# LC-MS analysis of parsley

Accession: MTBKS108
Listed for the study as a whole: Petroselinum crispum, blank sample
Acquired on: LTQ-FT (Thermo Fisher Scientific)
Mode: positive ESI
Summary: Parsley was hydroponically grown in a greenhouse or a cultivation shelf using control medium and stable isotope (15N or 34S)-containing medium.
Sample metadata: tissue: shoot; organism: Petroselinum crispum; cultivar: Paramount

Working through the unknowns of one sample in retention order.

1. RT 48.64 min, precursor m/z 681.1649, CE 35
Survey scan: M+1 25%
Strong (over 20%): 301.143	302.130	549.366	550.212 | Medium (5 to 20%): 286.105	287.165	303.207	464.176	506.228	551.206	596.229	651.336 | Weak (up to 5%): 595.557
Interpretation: Best ion formula, uncertain: C30H33O18+. A better scan would help confirm this.
Assigned peaks: 302.130: C21H18O2+•; 301.143: C18H21O4+; 287.165: C18H23O3+
Structure candidates for C30H32O18 [M+H]+, most likely first: Chrysoeriol 7-O-(6''-malonyl-apiosyl-glucoside), COc1cc(-c2cc(=O)c3c(O)cc(OC4OC(COC(=O)CC(=O)O)C(O)C(O)C4OC4OCC(O)(CO)C4O)cc3o2)ccc1O: 10%; something else: 90%

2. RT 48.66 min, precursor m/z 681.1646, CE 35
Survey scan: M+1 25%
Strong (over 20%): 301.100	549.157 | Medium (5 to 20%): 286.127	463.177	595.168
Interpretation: Best ion formula, uncertain: C30H33O18+. A better scan would help confirm this.

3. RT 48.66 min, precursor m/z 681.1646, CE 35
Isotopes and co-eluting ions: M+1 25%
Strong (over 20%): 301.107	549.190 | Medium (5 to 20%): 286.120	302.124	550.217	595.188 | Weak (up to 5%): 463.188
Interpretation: Best ion formula, uncertain: C30H33O18+. A better scan would help confirm this.
Assigned peaks: 301.107: C17H17O5+
Structure candidates for C30H32O18 [M+H]+, most likely first: Chrysoeriol 7-O-(6''-malonyl-apiosyl-glucoside), COc1cc(-c2cc(=O)c3c(O)cc(OC4OC(COC(=O)CC(=O)O)C(O)C(O)C4OC4OCC(O)(CO)C4O)cc3o2)ccc1O: 10%; something else: 90%

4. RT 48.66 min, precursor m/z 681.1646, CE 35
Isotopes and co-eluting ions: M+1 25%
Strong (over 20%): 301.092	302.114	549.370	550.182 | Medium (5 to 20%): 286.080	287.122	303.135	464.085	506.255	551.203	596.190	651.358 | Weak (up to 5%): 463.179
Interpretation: Best ion formula, uncertain: C30H33O18+. A better scan would help confirm this.
Assigned peaks: 302.114: C17H18O5+•; 301.092: C13H17O8+
Structure candidates for C30H32O18 [M+H]+, most likely first: Chrysoeriol 7-O-(6''-malonyl-apiosyl-glucoside), COc1cc(-c2cc(=O)c3c(O)cc(OC4OC(COC(=O)CC(=O)O)C(O)C(O)C4OC4OCC(O)(CO)C4O)cc3o2)ccc1O: 10%; something else: 90%

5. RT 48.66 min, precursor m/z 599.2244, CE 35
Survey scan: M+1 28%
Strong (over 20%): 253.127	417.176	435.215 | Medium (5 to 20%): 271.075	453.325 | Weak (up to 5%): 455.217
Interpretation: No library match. Formula: undetermined.

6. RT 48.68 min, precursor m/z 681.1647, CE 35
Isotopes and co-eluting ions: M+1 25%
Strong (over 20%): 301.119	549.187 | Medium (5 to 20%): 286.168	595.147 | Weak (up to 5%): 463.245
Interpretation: Best ion formula, uncertain: C30H33O18+. A better scan would help confirm this. Much of the strong signal is not assigned to this ion.

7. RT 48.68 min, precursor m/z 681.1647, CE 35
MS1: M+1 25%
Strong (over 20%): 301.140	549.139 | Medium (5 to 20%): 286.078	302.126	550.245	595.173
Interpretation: Best ion formula, uncertain: C30H33O18+. A better scan would help confirm this. Much of the strong signal is not assigned to this ion.

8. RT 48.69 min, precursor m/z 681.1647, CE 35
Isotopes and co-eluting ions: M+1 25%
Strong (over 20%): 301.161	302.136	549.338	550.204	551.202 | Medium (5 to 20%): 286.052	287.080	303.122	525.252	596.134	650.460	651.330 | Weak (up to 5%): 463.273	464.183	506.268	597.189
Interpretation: Best ion formula, uncertain: C30H33O18+. A better scan would help confirm this.

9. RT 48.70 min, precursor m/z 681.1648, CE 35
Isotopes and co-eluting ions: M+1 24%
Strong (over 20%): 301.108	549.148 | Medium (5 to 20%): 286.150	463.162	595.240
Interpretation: Best ion formula, uncertain: C30H33O18+. A better scan would help confirm this.
Assigned peaks: 463.162: C23H27O10+; 301.108: C17H17O5+
Structure candidates for C30H32O18 [M+H]+, most likely first: Chrysoeriol 7-O-(6''-malonyl-apiosyl-glucoside), COc1cc(-c2cc(=O)c3c(O)cc(OC4OC(COC(=O)CC(=O)O)C(O)C(O)C4OC4OCC(O)(CO)C4O)cc3o2)ccc1O: 10%; something else: 90%

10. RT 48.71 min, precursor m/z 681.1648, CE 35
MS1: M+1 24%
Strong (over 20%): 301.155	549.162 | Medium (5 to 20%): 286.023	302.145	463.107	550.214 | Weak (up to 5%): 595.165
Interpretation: Best ion formula, uncertain: C30H33O18+. A better scan would help confirm this. Much of the strong signal is not assigned to this ion.

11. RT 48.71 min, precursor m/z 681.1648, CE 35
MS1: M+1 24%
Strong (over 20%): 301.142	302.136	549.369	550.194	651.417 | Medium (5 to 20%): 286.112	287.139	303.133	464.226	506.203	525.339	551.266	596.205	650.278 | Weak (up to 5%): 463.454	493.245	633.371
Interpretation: Best ion formula, uncertain: C30H33O18+. A better scan would help confirm this.

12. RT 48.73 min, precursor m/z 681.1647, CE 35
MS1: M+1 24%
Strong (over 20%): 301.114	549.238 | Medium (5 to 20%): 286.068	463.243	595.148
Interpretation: Best ion formula, uncertain: C30H33O18+. A better scan would help confirm this.
Assigned peaks: 301.114: C10H21O10+
Structure candidates for C30H32O18 [M+H]+, most likely first: Chrysoeriol 7-O-(6''-malonyl-apiosyl-glucoside), COc1cc(-c2cc(=O)c3c(O)cc(OC4OC(COC(=O)CC(=O)O)C(O)C(O)C4OC4OCC(O)(CO)C4O)cc3o2)ccc1O: 10%; something else: 90%

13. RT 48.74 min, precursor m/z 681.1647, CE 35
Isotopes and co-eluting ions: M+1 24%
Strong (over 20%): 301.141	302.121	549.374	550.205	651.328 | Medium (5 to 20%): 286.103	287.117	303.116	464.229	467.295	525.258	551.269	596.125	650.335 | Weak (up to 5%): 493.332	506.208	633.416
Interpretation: Best ion formula, uncertain: C30H33O18+. A better scan would help confirm this.

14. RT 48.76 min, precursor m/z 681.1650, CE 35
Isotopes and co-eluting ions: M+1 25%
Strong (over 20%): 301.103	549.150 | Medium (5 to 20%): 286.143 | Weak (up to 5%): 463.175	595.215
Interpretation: Best ion formula, uncertain: C30H33O18+. A better scan would help confirm this.

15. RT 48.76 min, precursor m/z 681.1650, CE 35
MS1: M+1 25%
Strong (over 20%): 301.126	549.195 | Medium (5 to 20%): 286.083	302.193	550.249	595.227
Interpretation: Best ion formula, uncertain: C30H33O18+. A better scan would help confirm this.

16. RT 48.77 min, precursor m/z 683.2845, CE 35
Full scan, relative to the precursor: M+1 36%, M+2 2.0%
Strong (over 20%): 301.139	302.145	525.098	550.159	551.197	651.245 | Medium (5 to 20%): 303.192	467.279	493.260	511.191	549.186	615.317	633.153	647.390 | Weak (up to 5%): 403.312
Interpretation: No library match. Formula: undetermined.

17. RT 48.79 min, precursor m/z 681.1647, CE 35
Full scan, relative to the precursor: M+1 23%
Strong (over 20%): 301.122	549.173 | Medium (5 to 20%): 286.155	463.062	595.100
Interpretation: Best ion formula, uncertain: C30H33O18+. A better scan would help confirm this.
Assigned peaks: 301.122: C21H17O2+; 286.155: C18H22O3+•
Structure candidates for C30H32O18 [M+H]+, most likely first: Chrysoeriol 7-O-(6''-malonyl-apiosyl-glucoside), COc1cc(-c2cc(=O)c3c(O)cc(OC4OC(COC(=O)CC(=O)O)C(O)C(O)C4OC4OCC(O)(CO)C4O)cc3o2)ccc1O: 10%; something else: 90%

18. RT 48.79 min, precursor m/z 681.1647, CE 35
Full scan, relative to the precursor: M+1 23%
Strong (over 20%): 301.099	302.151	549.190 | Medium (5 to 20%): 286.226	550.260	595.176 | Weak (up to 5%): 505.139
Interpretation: Best ion formula, uncertain: C30H33O18+. A better scan would help confirm this.

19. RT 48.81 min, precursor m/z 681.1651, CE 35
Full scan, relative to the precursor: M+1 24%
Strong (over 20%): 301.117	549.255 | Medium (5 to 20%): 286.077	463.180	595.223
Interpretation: Best ion formula, uncertain: C30H33O18+. A better scan would help confirm this. Much of the strong signal is not assigned to this ion.
